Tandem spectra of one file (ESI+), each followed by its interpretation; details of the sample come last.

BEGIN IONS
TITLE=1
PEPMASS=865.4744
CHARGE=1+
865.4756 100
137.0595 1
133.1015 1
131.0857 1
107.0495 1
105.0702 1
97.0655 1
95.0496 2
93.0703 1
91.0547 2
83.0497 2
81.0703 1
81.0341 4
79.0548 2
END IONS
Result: Low-mass fragments fit 133.1015 C10H13+, 131.0857 C10H11+, 107.0495 C7H7O+, 105.0702 C8H9+, 97.0655 C6H9O+, 95.0496 C6H7O+, 93.0703 C7H9+, 91.0547 C7H7+, 83.0497 C5H7O+, 81.0703 C6H9+, 81.0341 C5H5O+, 79.0548 C6H7+. Possible markers: 91.0547 (benzyl or tropylium). Elutes at 229 s.

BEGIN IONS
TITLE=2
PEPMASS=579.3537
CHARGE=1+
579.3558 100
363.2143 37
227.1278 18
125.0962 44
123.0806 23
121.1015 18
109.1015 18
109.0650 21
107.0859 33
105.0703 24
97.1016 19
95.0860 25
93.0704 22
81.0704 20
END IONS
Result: Low-mass fragments fit 121.1015 C9H13+, 109.1015 C8H13+, 109.0650 C7H9O+, 107.0859 C8H11+, 105.0703 C8H9+, 97.1016 C7H13+, 95.0860 C7H11+, 93.0704 C7H9+, 81.0704 C6H9+. Elutes at 285 s.

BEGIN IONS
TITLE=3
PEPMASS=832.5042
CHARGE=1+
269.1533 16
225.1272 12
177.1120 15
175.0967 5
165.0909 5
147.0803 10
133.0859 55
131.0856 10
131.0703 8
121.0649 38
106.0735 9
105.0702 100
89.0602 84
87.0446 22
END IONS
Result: Ion C42H74NO15+, likely [M+NH4]+ of C42H70O15; structure open. Confidence 0.82. Elutes at 290 s.
Fragment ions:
- 269.1533 = C18H21O2+
- 225.1272 = C16H17O+
- 177.1120 = C8H17O4+
- 175.0967 = C8H15O4+
- 165.0909 = C10H13O2+
- 147.0803 = C10H11O+
- 133.0859 = C6H13O3+
- 131.0856 = C10H11+
- 131.0703 = C6H11O3+
- 121.0649 = C8H9O+
- 105.0702 = C8H9+
- 89.0602 = C4H9O2+
- 87.0446 = C4H7O2+

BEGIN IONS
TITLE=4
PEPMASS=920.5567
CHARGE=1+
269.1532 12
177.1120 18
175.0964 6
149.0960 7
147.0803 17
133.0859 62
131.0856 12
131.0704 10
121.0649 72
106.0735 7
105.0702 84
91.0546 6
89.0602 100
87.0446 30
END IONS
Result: Ion C46H82NO17+, likely [M+NH4]+ of C46H78O17; structure open. Confidence 0.78. Elutes at 293 s.
Fragment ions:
- 269.1532 = C18H21O2+
- 177.1120 = C8H17O4+
- 175.0964 = C8H15O4+
- 149.0960 = C10H13O+
- 147.0803 = C10H11O+
- 133.0859 = C6H13O3+
- 131.0856 = C10H11+
- 131.0704 = C6H11O3+
- 121.0649 = C8H9O+
- 105.0702 = C8H9+
- 91.0546 = C7H7+
- 89.0602 = C4H9O2+
- 87.0446 = C4H7O2+

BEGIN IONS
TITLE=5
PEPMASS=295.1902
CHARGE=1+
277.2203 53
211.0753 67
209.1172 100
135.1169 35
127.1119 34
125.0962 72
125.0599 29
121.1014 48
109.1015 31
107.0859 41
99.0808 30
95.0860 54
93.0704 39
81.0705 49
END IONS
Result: Ion C17H27O4+, likely [M+H]+ of C17H26O4; structure open. Confidence 0.80. Elutes at 264 s.
Fragment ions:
- 209.1172 = C12H17O3+ (C5H10O lost)
- 135.1169 = C10H15+
- 127.1119 = C8H15O+
- 125.0599 = C7H9O2+
- 121.1014 = C9H13+
- 109.1015 = C8H13+
- 107.0859 = C8H11+
- 99.0808 = C6H11O+
- 95.0860 = C7H11+
- 93.0704 = C7H9+
- 81.0705 = C6H9+

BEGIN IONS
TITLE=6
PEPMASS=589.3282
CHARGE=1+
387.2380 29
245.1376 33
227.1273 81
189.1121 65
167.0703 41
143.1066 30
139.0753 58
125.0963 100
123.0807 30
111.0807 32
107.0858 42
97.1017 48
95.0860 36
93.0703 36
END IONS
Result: Tentative formulas, best first: C33H50O7P+ (100% of fragment height). Low-mass fragments fit 143.1066 C8H15O2+, 111.0807 C7H11O+, 107.0858 C8H11+, 97.1017 C7H13+, 95.0860 C7H11+, 93.0703 C7H9+. Elutes at 263 s.

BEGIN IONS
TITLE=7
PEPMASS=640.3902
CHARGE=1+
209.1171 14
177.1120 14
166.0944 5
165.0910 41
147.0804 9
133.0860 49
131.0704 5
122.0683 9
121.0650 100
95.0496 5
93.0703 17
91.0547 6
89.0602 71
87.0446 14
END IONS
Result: [M+NH4]+ of C30H54O13, probably OCCOCCOCCOCCOCCOCCOCCOCCOCCOCCOCCOCCOc1ccccc1. Likely class: Phenol ethers. Confidence 0.75. Elutes at 220 s.
Fragment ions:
- 209.1171 = C12H17O3+ (*CCOCCOCCOc1ccccc1)
- 177.1120 = C8H17O4+ (*CCOCCOCCOCCO)
- 165.0910 = C10H13O2+ (*CCOCCOc1ccccc1)
- 147.0804 = C10H11O+
- 133.0860 = C6H13O3+ (*CCOCCOCCO)
- 131.0704 = C6H11O3+
- 121.0650 = C8H9O+ (*CCOc1ccccc1)
- 95.0496 = C6H7O+ (*Oc1ccccc1)
- 93.0703 = C7H9+
- 91.0547 = C7H7+
- 89.0602 = C4H9O2+ (*CCOCCO)
- 87.0446 = C4H7O2+
Candidates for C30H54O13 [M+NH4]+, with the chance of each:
- OCCOCCOCCOCCOCCOCCOCCOCCOCCOCCOCCOCCOc1ccccc1, p=0.75
- something else, p=0.25

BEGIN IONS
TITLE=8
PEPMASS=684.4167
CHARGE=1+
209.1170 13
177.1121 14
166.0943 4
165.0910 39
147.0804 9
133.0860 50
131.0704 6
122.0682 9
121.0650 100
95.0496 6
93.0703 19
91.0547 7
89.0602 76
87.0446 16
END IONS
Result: Tentatively OCCOCCOCCOCCOCCOCCOCCOCCOCCOCCOCCOCCOCCOc1ccccc1 (C32H58O14, [M+NH4]+). Likely class: Phenol ethers. Confidence 0.61. Elutes at 222 s.
Fragment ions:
- 209.1170 = C12H17O3+
- 177.1121 = C8H17O4+
- 165.0910 = C10H13O2+
- 147.0804 = C10H11O+
- 133.0860 = C6H13O3+
- 131.0704 = C6H11O3+
- 121.0650 = C8H9O+
- 95.0496 = C6H7O+
- 93.0703 = C7H9+
- 91.0547 = C7H7+
- 89.0602 = C4H9O2+
- 87.0446 = C4H7O2+
Candidates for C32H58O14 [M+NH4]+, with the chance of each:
- OCCOCCOCCOCCOCCOCCOCCOCCOCCOCCOCCOCCOCCOc1ccccc1, p=0.61
- something else, p=0.39

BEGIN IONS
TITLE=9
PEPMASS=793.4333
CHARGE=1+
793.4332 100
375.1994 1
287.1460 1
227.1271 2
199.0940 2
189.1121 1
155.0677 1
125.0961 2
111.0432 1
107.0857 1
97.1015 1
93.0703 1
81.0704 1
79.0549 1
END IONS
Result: Low-mass fragments fit 107.0857 C8H11+, 97.1015 C7H13+, 93.0703 C7H9+, 81.0704 C6H9+, 79.0549 C6H7+. Elutes at 293 s.

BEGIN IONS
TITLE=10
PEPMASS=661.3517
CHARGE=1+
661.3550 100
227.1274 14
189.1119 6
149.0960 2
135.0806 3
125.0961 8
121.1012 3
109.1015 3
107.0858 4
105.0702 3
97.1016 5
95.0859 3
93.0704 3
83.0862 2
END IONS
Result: Low-mass fragments fit 121.1012 C9H13+, 109.1015 C8H13+, 107.0858 C8H11+, 105.0702 C8H9+, 97.1016 C7H13+, 95.0859 C7H11+, 93.0704 C7H9+, 83.0862 C6H11+. Elutes at 294 s.

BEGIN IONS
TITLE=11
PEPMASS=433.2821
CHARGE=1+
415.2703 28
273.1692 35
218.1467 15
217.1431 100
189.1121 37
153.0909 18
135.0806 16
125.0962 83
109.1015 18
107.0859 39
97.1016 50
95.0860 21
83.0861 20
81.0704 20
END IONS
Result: Tentative composition C22H41O8+. Confidence 0.88. Elutes at 285 s.
Fragment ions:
- 415.2703 = C22H39O7+ (H2O lost)
- 273.1692 = C14H25O5+
- 217.1431 = C11H21O4+
- 189.1121 = C9H17O4+
- 153.0909 = C9H13O2+
- 109.1015 = C8H13+
- 107.0859 = C8H11+
- 97.1016 = C7H13+
- 95.0860 = C7H11+
- 83.0861 = C6H11+
- 81.0704 = C6H9+

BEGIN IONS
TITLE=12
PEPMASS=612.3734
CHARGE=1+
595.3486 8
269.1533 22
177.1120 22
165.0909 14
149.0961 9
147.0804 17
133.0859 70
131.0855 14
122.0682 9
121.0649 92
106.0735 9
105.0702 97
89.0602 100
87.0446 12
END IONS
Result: Ion C32H54NO10+, likely [M+NH4]+ of C32H50O10; structure open. Confidence 0.90. Elutes at 293 s.
Fragment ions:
- 595.3486 = C32H51O10+ (NH3 lost)
- 269.1533 = C18H21O2+
- 177.1120 = C8H17O4+
- 165.0909 = C10H13O2+
- 149.0961 = C10H13O+
- 147.0804 = C10H11O+
- 133.0859 = C6H13O3+
- 131.0855 = C10H11+
- 121.0649 = C8H9O+
- 105.0702 = C8H9+
- 89.0602 = C4H9O2+
- 87.0446 = C4H7O2+
Candidates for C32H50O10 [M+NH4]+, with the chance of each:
- CC(c1ccccc1)c1ccc(OCCOCCOCCOCCOCCOCCOCCOCCOCCO)cc1 (in silico), p=0.09
- OCCOCCOCCOCCOCCOCCOCCOCCOCCOc1ccccc1CCc1ccccc1 (in silico), p=0.03
- something else, p=0.88

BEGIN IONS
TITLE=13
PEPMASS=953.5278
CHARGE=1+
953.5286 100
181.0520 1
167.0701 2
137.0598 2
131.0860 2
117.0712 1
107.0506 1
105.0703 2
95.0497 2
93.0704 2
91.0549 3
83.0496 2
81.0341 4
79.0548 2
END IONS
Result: Tentative composition C46H81O20+. Elutes at 231 s.
Fragment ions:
- 953.5286 = precursor
- 167.0701 = C9H11O3+
- 137.0598 = C8H9O2+
- 131.0860 = C10H11+
- 105.0703 = C8H9+
- 95.0497 = C6H7O+
- 93.0704 = C7H9+
- 91.0549 = C7H7+
- 83.0496 = C5H7O+
- 81.0341 = C5H5O+
- 79.0548 = C6H7+

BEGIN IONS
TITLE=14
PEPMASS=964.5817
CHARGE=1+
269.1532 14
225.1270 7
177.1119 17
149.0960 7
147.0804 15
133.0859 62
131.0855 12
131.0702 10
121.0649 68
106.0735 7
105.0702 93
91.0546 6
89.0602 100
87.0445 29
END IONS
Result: Tentative composition C48H86NO18+. Confidence 0.68. Elutes at 291 s.
Fragment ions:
- 269.1532 = C18H21O2+
- 225.1270 = C16H17O+
- 177.1119 = C8H17O4+
- 149.0960 = C10H13O+
- 147.0804 = C10H11O+
- 133.0859 = C6H13O3+
- 131.0855 = C10H11+
- 131.0702 = C6H11O3+
- 121.0649 = C8H9O+
- 105.0702 = C8H9+
- 91.0546 = C7H7+
- 89.0602 = C4H9O2+
- 87.0445 = C4H7O2+

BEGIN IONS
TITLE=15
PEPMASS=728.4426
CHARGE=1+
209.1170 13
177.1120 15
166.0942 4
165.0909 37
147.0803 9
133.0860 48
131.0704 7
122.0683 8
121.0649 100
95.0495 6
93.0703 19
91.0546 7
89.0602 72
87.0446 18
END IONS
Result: Tentatively OCCOCCOCCOCCOCCOCCOCCOCCOCCOCCOCCOCCOCCOCCOc1ccccc1 (C34H62O15, [M+NH4]+). Likely class: Phenol ethers. Confidence 0.64. Elutes at 224 s.
Fragment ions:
- 209.1170 = C12H17O3+
- 177.1120 = C8H17O4+
- 165.0909 = C10H13O2+
- 147.0803 = C10H11O+
- 133.0860 = C6H13O3+
- 131.0704 = C6H11O3+
- 121.0649 = C8H9O+
- 95.0495 = C6H7O+
- 93.0703 = C7H9+
- 91.0546 = C7H7+
- 89.0602 = C4H9O2+
- 87.0446 = C4H7O2+
Candidates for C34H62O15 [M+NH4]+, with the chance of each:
- OCCOCCOCCOCCOCCOCCOCCOCCOCCOCCOCCOCCOCCOCCOc1ccccc1, p=0.64
- something else, p=0.36

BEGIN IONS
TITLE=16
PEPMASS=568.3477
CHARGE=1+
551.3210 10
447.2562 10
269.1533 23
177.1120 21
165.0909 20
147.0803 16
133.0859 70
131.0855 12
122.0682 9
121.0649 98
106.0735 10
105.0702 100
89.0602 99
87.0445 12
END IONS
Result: Ion C30H50NO9+, likely [M+NH4]+ of C30H46O9; structure open. Confidence 0.88. Elutes at 294 s.
Fragment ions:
- 551.3210 = C30H47O9+ (NH3 lost)
- 269.1533 = C18H21O2+
- 177.1120 = C8H17O4+
- 165.0909 = C10H13O2+
- 147.0803 = C10H11O+
- 133.0859 = C6H13O3+
- 131.0855 = C10H11+
- 121.0649 = C8H9O+
- 105.0702 = C8H9+
- 89.0602 = C4H9O2+
- 87.0445 = C4H7O2+
Candidates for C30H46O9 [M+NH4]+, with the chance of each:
- CC(c1ccccc1)c1ccc(OCCOCCOCCOCCOCCOCCOCCOCCO)cc1 (in silico), p=0.10
- something else, p=0.90

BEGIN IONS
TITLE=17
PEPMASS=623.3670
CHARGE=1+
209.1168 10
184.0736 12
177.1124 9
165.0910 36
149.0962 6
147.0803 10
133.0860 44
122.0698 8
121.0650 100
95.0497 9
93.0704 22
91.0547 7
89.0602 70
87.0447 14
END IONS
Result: Tentatively OCCOCCOCCOCCOCCOCCOCCOCCOCCOCCOCCOCCOc1ccccc1 (C30H54O13, [M+H]+). Likely class: Phenol ethers. Confidence 0.69. Elutes at 221 s.
Fragment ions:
- 209.1168 = C12H17O3+
- 184.0736 = C9H12O4+•
- 177.1124 = C8H17O4+
- 165.0910 = C10H13O2+
- 149.0962 = C10H13O+
- 147.0803 = C10H11O+
- 133.0860 = C6H13O3+
- 121.0650 = C8H9O+
- 95.0497 = C6H7O+
- 93.0704 = C7H9+
- 91.0547 = C7H7+
- 89.0602 = C4H9O2+
- 87.0447 = C4H7O2+
Candidates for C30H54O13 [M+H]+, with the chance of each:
- OCCOCCOCCOCCOCCOCCOCCOCCOCCOCCOCCOCCOc1ccccc1, p=0.69
- something else, p=0.31

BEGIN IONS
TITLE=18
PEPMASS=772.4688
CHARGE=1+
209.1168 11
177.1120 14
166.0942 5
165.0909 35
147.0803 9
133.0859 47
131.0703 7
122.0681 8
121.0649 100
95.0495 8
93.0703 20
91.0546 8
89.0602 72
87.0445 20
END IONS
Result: [M+NH4]+ of C36H66O16, probably OCCOCCOCCOCCOCCOCCOCCOCCOCCOCCOCCOCCOCCOCCOCCOc1ccccc1. Likely class: Phenol ethers. Confidence 0.72. Elutes at 226 s.
Fragment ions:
- 209.1168 = C12H17O3+ (*CCOCCOCCOc1ccccc1)
- 177.1120 = C8H17O4+ (*CCOCCOCCOCCO)
- 165.0909 = C10H13O2+ (*CCOCCOc1ccccc1)
- 147.0803 = C10H11O+
- 133.0859 = C6H13O3+ (*CCOCCOCCO)
- 131.0703 = C6H11O3+
- 121.0649 = C8H9O+ (*CCOc1ccccc1)
- 95.0495 = C6H7O+ (*Oc1ccccc1)
- 93.0703 = C7H9+
- 91.0546 = C7H7+
- 89.0602 = C4H9O2+ (*CCOCCO)
- 87.0445 = C4H7O2+
Candidates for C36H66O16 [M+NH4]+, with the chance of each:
- OCCOCCOCCOCCOCCOCCOCCOCCOCCOCCOCCOCCOCCOCCOCCOc1ccccc1, p=0.72
- something else, p=0.28

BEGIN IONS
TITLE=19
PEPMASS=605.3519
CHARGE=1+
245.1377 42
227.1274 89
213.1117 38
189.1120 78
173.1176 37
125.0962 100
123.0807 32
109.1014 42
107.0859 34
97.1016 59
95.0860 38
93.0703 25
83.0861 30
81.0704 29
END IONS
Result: Tentative composition C30H53O12+. Confidence 0.51. Elutes at 277 s.
Fragment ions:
- 245.1377 = C12H21O5+
- 227.1274 = C12H19O4+
- 213.1117 = C11H17O4+
- 189.1120 = C9H17O4+
- 173.1176 = C9H17O3+
- 109.1014 = C8H13+
- 107.0859 = C8H11+
- 97.1016 = C7H13+
- 95.0860 = C7H11+
- 93.0703 = C7H9+
- 83.0861 = C6H11+
- 81.0704 = C6H9+

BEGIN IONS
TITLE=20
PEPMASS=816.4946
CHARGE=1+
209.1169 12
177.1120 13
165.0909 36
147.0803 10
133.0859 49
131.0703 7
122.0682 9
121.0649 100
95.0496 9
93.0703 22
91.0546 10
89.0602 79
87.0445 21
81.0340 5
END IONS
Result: Ion C38H74NO17+, likely [M+NH4]+ of C38H70O17; structure open. Confidence 0.75. Elutes at 227 s.
Fragment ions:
- 209.1169 = C12H17O3+
- 177.1120 = C8H17O4+
- 165.0909 = C10H13O2+
- 147.0803 = C10H11O+
- 133.0859 = C6H13O3+
- 131.0703 = C6H11O3+
- 121.0649 = C8H9O+
- 95.0496 = C6H7O+
- 93.0703 = C7H9+
- 91.0546 = C7H7+
- 89.0602 = C4H9O2+
- 87.0445 = C4H7O2+
- 81.0340 = C5H5O+
Candidates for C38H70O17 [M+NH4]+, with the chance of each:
- OCCOCCOCCOCCOCCOCCOCCOCCOCCOCCOCCOCCOCCOCCOCCOCCOc1ccccc1 (in silico), p=0.21
- something else, p=0.79

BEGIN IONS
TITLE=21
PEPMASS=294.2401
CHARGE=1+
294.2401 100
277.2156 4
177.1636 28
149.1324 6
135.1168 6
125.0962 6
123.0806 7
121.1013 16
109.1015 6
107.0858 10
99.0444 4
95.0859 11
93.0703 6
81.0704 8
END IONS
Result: Low-mass fragments fit 93.0703 C7H9+, 81.0704 C6H9+. Elutes at 272 s.

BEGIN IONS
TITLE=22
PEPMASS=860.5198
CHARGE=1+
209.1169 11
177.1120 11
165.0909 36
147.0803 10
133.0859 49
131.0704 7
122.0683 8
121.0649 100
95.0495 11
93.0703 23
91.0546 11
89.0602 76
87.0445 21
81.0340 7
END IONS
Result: Low-mass fragments fit 133.0859 C6H13O3+, 131.0704 C6H11O3+, 121.0649 C8H9O+, 95.0495 C6H7O+, 93.0703 C7H9+, 91.0546 C7H7+, 89.0602 C4H9O2+, 87.0445 C4H7O2+, 81.0340 C5H5O+. Possible markers: 133.0859 (polyethylene glycol unit), 89.0602 (polyethylene glycol unit). Elutes at 228 s.

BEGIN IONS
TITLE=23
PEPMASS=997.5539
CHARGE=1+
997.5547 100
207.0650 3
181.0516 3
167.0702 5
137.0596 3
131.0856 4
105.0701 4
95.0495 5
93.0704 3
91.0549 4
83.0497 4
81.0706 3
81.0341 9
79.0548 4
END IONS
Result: Low-mass fragments fit 131.0856 C10H11+, 105.0701 C8H9+, 95.0495 C6H7O+, 93.0704 C7H9+, 91.0549 C7H7+, 83.0497 C5H7O+, 81.0706 C6H9+, 81.0341 C5H5O+, 79.0548 C6H7+. Possible markers: 91.0549 (benzyl or tropylium). Elutes at 232 s.

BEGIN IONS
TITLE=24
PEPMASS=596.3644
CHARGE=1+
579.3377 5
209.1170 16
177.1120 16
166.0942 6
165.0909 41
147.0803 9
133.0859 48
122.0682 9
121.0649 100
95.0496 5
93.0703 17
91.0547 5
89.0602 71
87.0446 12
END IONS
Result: [M+NH4]+ of C28H50O12, probably OCCOCCOCCOCCOCCOCCOCCOCCOCCOCCOCCOc1ccccc1. Likely class: Phenol ethers. Confidence 0.77. Elutes at 218 s.
Fragment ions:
- 579.3377 = C28H51O12+ (NH3 lost)
- 209.1170 = C12H17O3+ (*CCOCCOCCOc1ccccc1)
- 177.1120 = C8H17O4+ (*CCOCCOCCOCCO)
- 165.0909 = C10H13O2+ (*CCOCCOc1ccccc1)
- 147.0803 = C10H11O+
- 133.0859 = C6H13O3+ (*CCOCCOCCO)
- 121.0649 = C8H9O+ (*CCOc1ccccc1)
- 95.0496 = C6H7O+ (*Oc1ccccc1)
- 93.0703 = C7H9+
- 91.0547 = C7H7+
- 89.0602 = C4H9O2+ (*CCOCCO)
- 87.0446 = C4H7O2+
Candidates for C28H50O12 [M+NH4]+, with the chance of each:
- OCCOCCOCCOCCOCCOCCOCCOCCOCCOCCOCCOc1ccccc1, p=0.77
- something else, p=0.23

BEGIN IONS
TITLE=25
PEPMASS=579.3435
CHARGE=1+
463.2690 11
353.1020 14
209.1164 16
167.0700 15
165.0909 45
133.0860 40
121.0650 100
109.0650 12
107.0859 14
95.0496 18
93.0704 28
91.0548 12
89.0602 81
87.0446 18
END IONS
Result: Low-mass fragments fit 133.0860 C6H13O3+, 121.0650 C8H9O+, 109.0650 C7H9O+, 107.0859 C8H11+, 95.0496 C6H7O+, 93.0704 C7H9+, 91.0548 C7H7+, 89.0602 C4H9O2+, 87.0446 C4H7O2+. Possible markers: 133.0860 (polyethylene glycol unit), 89.0602 (polyethylene glycol unit). Elutes at 220 s.

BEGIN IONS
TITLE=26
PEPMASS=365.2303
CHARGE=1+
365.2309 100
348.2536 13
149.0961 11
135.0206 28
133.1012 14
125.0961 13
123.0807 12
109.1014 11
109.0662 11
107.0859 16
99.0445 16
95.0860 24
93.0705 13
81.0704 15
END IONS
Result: Tentative composition C21H33O5+. Confidence 0.81. Elutes at 275 s.
Fragment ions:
- 365.2309 = precursor
- 149.0961 = C10H13O+
- 133.1012 = C10H13+
- 109.1014 = C8H13+
- 107.0859 = C8H11+
- 99.0445 = C5H7O2+
- 95.0860 = C7H11+
- 93.0705 = C7H9+
- 81.0704 = C6H9+

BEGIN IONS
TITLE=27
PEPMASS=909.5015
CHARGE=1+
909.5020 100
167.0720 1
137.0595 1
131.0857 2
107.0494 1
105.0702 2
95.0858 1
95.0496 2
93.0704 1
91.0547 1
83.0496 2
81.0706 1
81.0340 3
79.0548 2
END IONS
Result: Low-mass fragments fit 131.0857 C10H11+, 107.0494 C7H7O+, 105.0702 C8H9+, 95.0858 C7H11+, 95.0496 C6H7O+, 93.0704 C7H9+, 91.0547 C7H7+, 83.0496 C5H7O+, 81.0706 C6H9+, 81.0340 C5H5O+, 79.0548 C6H7+. Possible markers: 91.0547 (benzyl or tropylium). Elutes at 230 s.

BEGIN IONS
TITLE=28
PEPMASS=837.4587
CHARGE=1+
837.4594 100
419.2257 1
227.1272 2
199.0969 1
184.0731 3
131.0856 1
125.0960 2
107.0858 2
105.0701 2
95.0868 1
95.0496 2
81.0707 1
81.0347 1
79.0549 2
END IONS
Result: Low-mass fragments fit 131.0856 C10H11+, 107.0858 C8H11+, 105.0701 C8H9+, 95.0496 C6H7O+, 79.0549 C6H7+. Elutes at 294 s.

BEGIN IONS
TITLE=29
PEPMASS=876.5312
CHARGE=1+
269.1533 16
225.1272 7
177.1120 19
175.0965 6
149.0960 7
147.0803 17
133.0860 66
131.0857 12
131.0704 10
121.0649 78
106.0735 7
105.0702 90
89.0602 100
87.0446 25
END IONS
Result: Ion C44H78NO16+, likely [M+NH4]+ of C44H74O16; structure open. Confidence 0.75. Elutes at 293 s.
Fragment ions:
- 269.1533 = C18H21O2+
- 225.1272 = C16H17O+
- 177.1120 = C8H17O4+
- 175.0965 = C8H15O4+
- 149.0960 = C10H13O+
- 147.0803 = C10H11O+
- 133.0860 = C6H13O3+
- 131.0857 = C10H11+
- 131.0704 = C6H11O3+
- 121.0649 = C8H9O+
- 105.0702 = C8H9+
- 89.0602 = C4H9O2+
- 87.0446 = C4H7O2+

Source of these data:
Species: Homo sapiens
Instrument: Q Exactive
Preparation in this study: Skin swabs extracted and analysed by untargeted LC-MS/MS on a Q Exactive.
Sample metadata: material: skin swab
Dataset: MS Person Group 2
Accession: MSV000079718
